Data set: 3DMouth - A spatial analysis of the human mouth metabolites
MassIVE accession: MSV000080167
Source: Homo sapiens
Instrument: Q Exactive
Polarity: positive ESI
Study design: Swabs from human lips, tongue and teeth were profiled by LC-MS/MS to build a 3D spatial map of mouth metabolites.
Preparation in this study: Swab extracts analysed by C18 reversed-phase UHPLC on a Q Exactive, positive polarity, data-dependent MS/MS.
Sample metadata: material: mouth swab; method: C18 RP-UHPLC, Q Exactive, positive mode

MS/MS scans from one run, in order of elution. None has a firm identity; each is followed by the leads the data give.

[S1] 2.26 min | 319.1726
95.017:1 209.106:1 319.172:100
The ion is C13H28NaO7+. Another ion of the same compound would help confirm this.

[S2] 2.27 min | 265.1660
75.100:21 88.076:5[C4H10NO+] 89.060:9 100.076:58[C5H10NO+] 103.076:91[C5H11O2+] 133.086:4 147.101:12 149.071:5[C8H9N2O+] 167.081:8[C8H11N2O2+ loss of C5H10N2] 175.050:5 184.136:4 192.077:7[C9H10N3O2+ loss of C4H11N] 248.139:35[C13H18N3O2+ loss of NH3] 249.142:6 265.166:100[C13H21N4O2+ (precursor)]
Ion formula probably C13H21N4O2+. This scan alone may not settle the call.

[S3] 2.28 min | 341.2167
87.045:4[C4H7O2+] 89.060:85[C4H9O2+] 103.076:100[C5H11O2+] 104.079:7 133.086:41 147.101:22[C7H15O3+] 177.112:8[C8H17O4+]
Tentatively COCCOCCOCCOCCOCCOCCOCCO or a related isomer (C15H32O8, [M+H]+). Class: Organooxygen compounds.
Candidates for C15H32O8 [M+H]+, with the chance of each: COCCOCCOCCOCCOCCOCCOCCO: 41% | none of these: 59%
